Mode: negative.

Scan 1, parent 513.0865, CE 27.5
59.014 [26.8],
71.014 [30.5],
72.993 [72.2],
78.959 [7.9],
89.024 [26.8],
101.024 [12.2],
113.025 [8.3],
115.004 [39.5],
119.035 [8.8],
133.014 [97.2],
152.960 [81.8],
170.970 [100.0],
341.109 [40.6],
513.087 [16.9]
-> Candidate ion formulas, none certain: C14H26O18P- (score 0.59, explains 96%). If C14H26O18P-: main product ions: 341.109 C12H21O11-, 170.970 C2H4O7P-, 152.960 C2H2O6P-, 133.014 C4H5O5-, 119.035 C4H7O4-, 115.004 C4H3O4-, 113.025 C5H5O3-, 101.024 C4H5O3-, 89.024 C3H5O3-, 78.959 O3P-, 72.993 C2HO3-, 71.014 C3H3O2-, 59.014 C2H3O2-.

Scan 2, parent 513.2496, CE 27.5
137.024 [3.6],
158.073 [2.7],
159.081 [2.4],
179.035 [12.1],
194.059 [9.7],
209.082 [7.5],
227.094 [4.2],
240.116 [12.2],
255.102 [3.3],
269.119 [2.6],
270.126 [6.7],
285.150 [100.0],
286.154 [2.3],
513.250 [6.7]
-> Ion formula probably C29H37O8-.
Fragment ions: 179.035 C9H7O4-; 209.082 C11H13O4-; 240.116 C16H16O2-•; 285.150 C18H21O3-; 513.250 precursor

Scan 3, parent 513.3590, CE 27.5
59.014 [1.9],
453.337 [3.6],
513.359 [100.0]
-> Ion formula probably C32H49O5-.
Fragment ions: 59.014 C2H3O2-; 453.337 C30H45O3- (loss of C2H4O2); 513.359 precursor

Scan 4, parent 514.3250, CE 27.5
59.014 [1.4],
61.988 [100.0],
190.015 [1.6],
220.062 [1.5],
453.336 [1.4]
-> Unknown.

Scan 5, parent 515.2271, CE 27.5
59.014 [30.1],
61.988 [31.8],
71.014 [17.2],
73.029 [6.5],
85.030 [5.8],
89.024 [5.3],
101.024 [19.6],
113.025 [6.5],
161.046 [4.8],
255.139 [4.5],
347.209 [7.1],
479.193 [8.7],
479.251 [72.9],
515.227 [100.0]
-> Mass differences fit HCl to 479.251. Low-mass fragments fit 113.025 C5H5O3-, 101.024 C4H5O3-, 89.024 C3H5O3-, 85.030 C4H5O2-, 73.029 C3H5O2-, 71.014 C3H3O2-, 59.014 C2H3O2-.

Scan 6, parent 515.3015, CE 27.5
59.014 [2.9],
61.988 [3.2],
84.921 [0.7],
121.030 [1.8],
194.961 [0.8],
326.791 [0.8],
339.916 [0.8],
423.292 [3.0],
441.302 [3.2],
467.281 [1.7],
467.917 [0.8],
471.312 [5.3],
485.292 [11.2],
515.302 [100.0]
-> The ion is C30H43O7-.

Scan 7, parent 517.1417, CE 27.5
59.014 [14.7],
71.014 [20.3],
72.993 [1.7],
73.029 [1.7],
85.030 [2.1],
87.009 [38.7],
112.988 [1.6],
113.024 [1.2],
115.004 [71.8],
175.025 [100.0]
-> Candidate ion formulas, none certain: C18H29O17- (score 0.75, explains 100%); C19H25N4O13- (score 0.14, explains 100%). If C18H29O17-: fragments: 175.025 C6H7O6-, 115.004 C4H3O4-, 87.009 C3H3O3-, 71.014 C3H3O2-, 59.014 C2H3O2-.

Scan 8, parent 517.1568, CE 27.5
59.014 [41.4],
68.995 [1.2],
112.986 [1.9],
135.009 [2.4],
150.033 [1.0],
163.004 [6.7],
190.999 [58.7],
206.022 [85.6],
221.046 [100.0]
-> Ion formula probably C22H29O14-.
Fragment ions: 59.014 C2H3O2-; 206.022 C10H6O5-•; 221.046 C11H9O5-

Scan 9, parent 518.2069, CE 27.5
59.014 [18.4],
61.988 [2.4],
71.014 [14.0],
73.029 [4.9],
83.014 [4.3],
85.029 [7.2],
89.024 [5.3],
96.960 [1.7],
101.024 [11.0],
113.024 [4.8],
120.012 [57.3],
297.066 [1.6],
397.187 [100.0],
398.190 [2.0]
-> Low-mass fragments fit 101.024 C4H5O3-, 89.024 C3H5O3-, 85.029 C4H5O2-, 71.014 C3H3O2-, 59.014 C2H3O2-. Candidate ion formulas, none certain: C23H36NO10S- (score 0.20, explains 90%).

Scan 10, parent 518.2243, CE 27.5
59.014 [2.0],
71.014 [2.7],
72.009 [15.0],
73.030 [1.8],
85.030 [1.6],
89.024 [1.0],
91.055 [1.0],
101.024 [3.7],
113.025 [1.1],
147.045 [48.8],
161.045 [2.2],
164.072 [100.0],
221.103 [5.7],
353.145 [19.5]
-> Candidate ion formulas, none certain: C23H36NO12- (score 0.90, explains 100%); C24H40NO7S2- (score 0.09, explains 100%). If C23H36NO12-: peaks explained: 353.145 C14H25O10-, 221.103 C9H17O6-, 164.072 C9H10NO2-, 147.045 C9H7O2-, 72.009 C2H2NO2-.

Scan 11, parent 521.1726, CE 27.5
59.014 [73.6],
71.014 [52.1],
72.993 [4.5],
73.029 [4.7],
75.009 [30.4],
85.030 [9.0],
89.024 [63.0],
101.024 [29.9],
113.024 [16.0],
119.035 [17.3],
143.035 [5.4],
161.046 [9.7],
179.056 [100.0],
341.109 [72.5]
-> Ion formula probably C18H33O17-.
Fragment ions: 59.014 C2H3O2-; 71.014 C3H3O2-; 72.993 C2HO3-; 73.029 C3H5O2-; 75.009 C2H3O3-; 85.030 C4H5O2-; 89.024 C3H5O3-; 101.024 C4H5O3-; 113.024 C5H5O3-; 119.035 C4H7O4-; 143.035 C6H7O4-; 161.046 C6H9O5-; 179.056 C6H11O6-; 341.109 C12H21O11-

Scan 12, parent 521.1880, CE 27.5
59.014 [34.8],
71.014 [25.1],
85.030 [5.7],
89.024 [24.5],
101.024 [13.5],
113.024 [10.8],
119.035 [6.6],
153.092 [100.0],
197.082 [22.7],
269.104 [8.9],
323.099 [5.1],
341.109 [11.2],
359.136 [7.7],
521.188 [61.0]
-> [M-H]- of C22H34O14; a weak lead is CC1CCC2C(C(=O)O)=COC(OC3OC(COC4OC(CO)C(O)C(O)C4O)C(O)C(O)C3O)C12 or something close to it.
Fragment ions: 59.014 C2H3O2-; 71.014 C3H3O2-; 85.030 C4H5O2-; 89.024 C3H5O3-; 101.024 C4H5O3-; 113.024 C5H5O3-; 119.035 C4H7O4-; 153.092 C9H13O2-; 197.082 C10H13O4-; 269.104 C13H17O6-; 323.099 C12H19O10-; 341.109 C12H21O11-; 521.188 precursor

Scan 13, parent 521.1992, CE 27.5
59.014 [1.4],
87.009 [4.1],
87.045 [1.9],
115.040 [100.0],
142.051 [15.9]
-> Candidate ion formulas, none certain: C21H33N2O13- (score 0.60, explains 100%). If C21H33N2O13-: fragments: 142.051 C6H8NO3-, 115.040 C5H7O3-, 87.009 C3H3O3-.

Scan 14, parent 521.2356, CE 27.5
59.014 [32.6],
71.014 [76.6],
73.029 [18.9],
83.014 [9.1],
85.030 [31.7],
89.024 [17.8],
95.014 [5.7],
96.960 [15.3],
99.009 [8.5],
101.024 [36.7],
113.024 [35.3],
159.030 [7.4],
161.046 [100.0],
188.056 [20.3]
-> Low-mass fragments fit 161.046 C6H9O5-, 159.030 C6H7O5-, 113.024 C5H5O3-, 101.024 C4H5O3-, 99.009 C4H3O3-, 95.014 C5H3O2-, 89.024 C3H5O3-, 85.030 C4H5O2-, 83.014 C4H3O2-, 73.029 C3H5O2-, 71.014 C3H3O2-, 59.014 C2H3O2-. Possible markers: 161.046 (hexose fragment), 113.024 (hexuronic acid or hexose fragment), 89.024 (lactate). Candidate ion formulas, none certain: C22H37N2O12- (score 0.43, explains 93%).

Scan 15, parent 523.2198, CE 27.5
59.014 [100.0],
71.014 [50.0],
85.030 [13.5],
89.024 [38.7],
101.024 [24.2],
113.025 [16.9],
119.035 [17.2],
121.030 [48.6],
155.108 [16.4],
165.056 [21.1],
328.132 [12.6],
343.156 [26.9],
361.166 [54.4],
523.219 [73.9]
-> [M-H]- of C26H36O11; a weak lead is Secoisolariciresinol monoglucoside, COc1cc(CC(CO)C(COC2OC(CO)C(O)C(O)C2O)Cc2ccc(O)c(OC)c2)ccc1O or something close to it. Likely class: Lignan glycosides.
Fragment ions: 59.014 C2H3O2-; 71.014 C3H3O2-; 85.030 C4H5O2-; 89.024 C3H5O3-; 101.024 C4H5O3-; 113.025 C5H5O3-; 119.035 C4H7O4-; 121.030 C7H5O2-; 155.108 C9H15O2-; 165.056 C9H9O3-; 328.132 C19H20O5-•; 343.156 C20H23O5-; 361.166 C20H25O6-; 523.219 precursor
Chance of each structure for C26H36O11 [M-H]-: Secoisolariciresinol monoglucoside, COc1cc(CC(CO)C(COC2OC(CO)C(O)C(O)C2O)Cc2ccc(O)c(OC)c2)ccc1O, p=0.54; other, p=0.46

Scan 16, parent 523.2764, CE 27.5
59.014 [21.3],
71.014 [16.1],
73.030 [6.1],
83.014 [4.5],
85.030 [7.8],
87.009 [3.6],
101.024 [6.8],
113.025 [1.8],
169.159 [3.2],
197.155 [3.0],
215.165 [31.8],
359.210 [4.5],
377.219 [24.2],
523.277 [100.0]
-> Ion formula probably C24H43O12-.
Fragment ions: 59.014 C2H3O2-; 71.014 C3H3O2-; 73.030 C3H5O2-; 83.014 C4H3O2-; 85.030 C4H5O2-; 87.009 C3H3O3-; 101.024 C4H5O3-; 113.025 C5H5O3-; 169.159 C11H21O-; 197.155 C12H21O2-; 215.165 C12H23O3-; 377.219 C18H33O8-; 523.277 precursor

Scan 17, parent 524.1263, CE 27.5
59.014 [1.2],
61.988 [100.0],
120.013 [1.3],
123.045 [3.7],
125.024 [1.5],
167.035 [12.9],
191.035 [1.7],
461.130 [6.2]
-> Candidate ion formulas, none certain: C20H30NO11S2- (score 0.59, explains 100%).

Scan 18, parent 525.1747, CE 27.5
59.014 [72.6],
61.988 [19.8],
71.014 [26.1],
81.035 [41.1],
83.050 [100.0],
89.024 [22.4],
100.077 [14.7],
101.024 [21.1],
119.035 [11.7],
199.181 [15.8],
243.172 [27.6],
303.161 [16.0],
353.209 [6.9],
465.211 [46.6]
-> Low-mass fragments fit 119.035 C4H7O4-, 101.024 C4H5O3-, 100.077 C5H10NO-, 89.024 C3H5O3-, 83.050 C5H7O-, 81.035 C5H5O-, 71.014 C3H3O2-, 59.014 C2H3O2-. Possible markers: 89.024 (lactate).

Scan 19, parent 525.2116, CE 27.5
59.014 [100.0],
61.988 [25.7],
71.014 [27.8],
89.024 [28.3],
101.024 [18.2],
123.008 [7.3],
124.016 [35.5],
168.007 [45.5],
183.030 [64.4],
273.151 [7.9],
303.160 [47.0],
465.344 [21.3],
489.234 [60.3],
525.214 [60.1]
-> Mass differences fit HCl to 489.234. Low-mass fragments fit 101.024 C4H5O3-, 89.024 C3H5O3-, 71.014 C3H3O2-, 59.014 C2H3O2-. Possible markers: 89.024 (lactate).

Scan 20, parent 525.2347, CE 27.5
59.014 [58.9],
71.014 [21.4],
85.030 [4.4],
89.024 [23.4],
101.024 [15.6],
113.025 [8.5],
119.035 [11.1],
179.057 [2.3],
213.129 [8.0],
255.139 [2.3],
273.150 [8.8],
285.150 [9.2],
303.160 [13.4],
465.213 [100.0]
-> Ion formula probably C26H37O11-.
Fragment ions: 59.014 C2H3O2-; 71.014 C3H3O2-; 85.030 C4H5O2-; 89.024 C3H5O3-; 101.024 C4H5O3-; 113.025 C5H5O3-; 119.035 C4H7O4-; 213.129 C15H17O-; 273.150 C17H21O3-; 285.150 C18H21O3-; 303.160 C18H23O4-; 465.213 C24H33O9- (loss of C2H4O2)

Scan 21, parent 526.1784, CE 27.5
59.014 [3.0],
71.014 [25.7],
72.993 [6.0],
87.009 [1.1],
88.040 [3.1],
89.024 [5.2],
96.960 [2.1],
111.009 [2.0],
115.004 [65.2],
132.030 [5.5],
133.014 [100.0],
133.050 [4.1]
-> Candidate ion formulas, none certain: C20H32NO15- (score 0.79, explains 96%). If C20H32NO15-: assigned ions: 133.050 C5H9O4-, 133.014 C4H5O5-, 132.030 C4H6NO4-, 115.004 C4H3O4-, 89.024 C3H5O3-, 72.993 C2HO3-, 71.014 C3H3O2-.

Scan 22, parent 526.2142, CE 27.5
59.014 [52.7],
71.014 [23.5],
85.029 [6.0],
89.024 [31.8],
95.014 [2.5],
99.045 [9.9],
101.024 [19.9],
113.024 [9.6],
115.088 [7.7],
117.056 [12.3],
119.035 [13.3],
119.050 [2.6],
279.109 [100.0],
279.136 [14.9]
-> Ion formula probably C21H36NO14-.
Fragment ions: 59.014 C2H3O2-; 71.014 C3H3O2-; 85.029 C4H5O2-; 89.024 C3H5O3-; 99.045 C5H7O2-; 101.024 C4H5O3-; 113.024 C5H5O3-; 117.056 C5H9O3-; 119.035 C4H7O4-; 279.109 C11H19O8-
Chance of each structure for C21H37NO14 [M-H]-: alpha-Fucp-(1->3)-[4d-Galp-(1->4)]-GlcpNAc-OMe, COC1OC(CO)C(OC2OC(CO)CC(O)C2O)C(OC2OC(C)C(O)C(O)C2O)C1NC(C)=O, p=0.13; CC(=O)NC1C(C)OC(CO)C(OC2OC(CO)C(O)C(O)C2O)C1OC1OC(C)C(O)C(O)C1O, p=0.10; COC1C(COC2OC(C)C(O)C(O)C2OC2OC(CO)CC(O)C2NC(C)=O)OC(O)C(O)C1O, p=0.05; CC(=O)NC1C(O)OC(CO)C(OC2OC(CO)C(O)C(C)C2O)C1OC1OC(C)C(O)C(O)C1O, p=0.04; CC(=O)NC1C(C)OC(CO)C(O)C1OC1OC(CO)C(O)C(O)C1OC1OC(C)C(O)C(O)C1O, p=0.03; other, p=0.65

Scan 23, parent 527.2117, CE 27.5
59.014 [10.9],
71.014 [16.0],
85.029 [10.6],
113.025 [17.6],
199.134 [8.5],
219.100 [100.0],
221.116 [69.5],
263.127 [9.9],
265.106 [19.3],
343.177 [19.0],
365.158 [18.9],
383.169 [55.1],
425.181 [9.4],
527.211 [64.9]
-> Ion formula probably C25H35O12-. This spectrum alone may not be enough to confirm it.

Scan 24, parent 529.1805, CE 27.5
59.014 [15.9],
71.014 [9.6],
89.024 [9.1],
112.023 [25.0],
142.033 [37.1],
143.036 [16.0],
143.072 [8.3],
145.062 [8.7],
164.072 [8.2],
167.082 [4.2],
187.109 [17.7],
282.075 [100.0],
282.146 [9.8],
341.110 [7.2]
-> Low-mass fragments fit 145.062 C5H9N2O3-, 143.072 C7H11O3-, 89.024 C3H5O3-, 71.014 C3H3O2-, 59.014 C2H3O2-.

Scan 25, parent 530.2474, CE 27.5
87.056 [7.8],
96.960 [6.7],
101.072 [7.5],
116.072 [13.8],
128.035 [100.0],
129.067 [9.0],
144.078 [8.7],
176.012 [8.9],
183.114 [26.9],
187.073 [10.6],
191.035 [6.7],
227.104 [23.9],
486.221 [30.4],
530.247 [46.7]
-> Candidate ion formulas, none certain: C20H41N3O11P- (score 0.77, explains 96%); C23H40N5O5S2- (score 0.22, explains 100%). If C20H41N3O11P-: peaks explained: 486.221 C18H37N3O10P-, 227.104 C10H15N2O4-, 191.035 C10H7O4-, 187.073 C7H11N2O4-, 183.114 C9H15N2O2-, 176.012 C5H7NO4P-, 144.078 C5H10N3O2-, 129.067 C5H9N2O2-, 128.035 C5H6NO3-, 116.072 C5H10NO2-, 101.072 C4H9N2O-, 87.056 C3H7N2O-.

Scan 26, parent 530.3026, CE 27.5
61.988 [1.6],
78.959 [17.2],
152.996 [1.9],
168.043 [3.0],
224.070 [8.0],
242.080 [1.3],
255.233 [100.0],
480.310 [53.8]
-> Likely the lipid LPC 16:0 (C24H50NO7P, [M+Cl]-).
Fragment ions: 255.233 C16H31O2-

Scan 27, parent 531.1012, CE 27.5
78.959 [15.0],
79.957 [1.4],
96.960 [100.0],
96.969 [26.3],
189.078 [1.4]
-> Likely inorganic or metal-containing ion.

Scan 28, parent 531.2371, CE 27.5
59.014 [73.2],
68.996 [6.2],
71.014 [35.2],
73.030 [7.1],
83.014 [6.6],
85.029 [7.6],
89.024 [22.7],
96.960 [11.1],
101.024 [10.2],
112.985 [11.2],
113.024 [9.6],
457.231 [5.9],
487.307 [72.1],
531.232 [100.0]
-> Low-mass fragments fit 113.024 C5H5O3-, 101.024 C4H5O3-, 89.024 C3H5O3-, 85.029 C4H5O2-, 83.014 C4H3O2-, 73.030 C3H5O2-, 71.014 C3H3O2-, 59.014 C2H3O2-. Possible markers: 89.024 (lactate).

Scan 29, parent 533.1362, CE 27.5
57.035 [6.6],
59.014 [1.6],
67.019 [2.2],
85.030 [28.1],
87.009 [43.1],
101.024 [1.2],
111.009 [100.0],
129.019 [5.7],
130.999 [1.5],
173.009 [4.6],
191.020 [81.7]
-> Candidate ion formulas, none certain: C18H29O18- (score 0.61, explains 100%); C29H26O8P- (score 0.30, explains 100%). If C18H29O18-: fragments: 191.020 C6H7O7-, 173.009 C6H5O6-, 129.019 C5H5O4-, 111.009 C5H3O3-, 87.009 C3H3O3-, 85.030 C4H5O2-, 57.035 C3H5O-.

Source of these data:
Species named by the depositors: Manihot esculenta
Mass spectrometer: Q Exactive
Dataset: Reference metabolome of Manihot esculenta, several tissues, redundant spectra removed
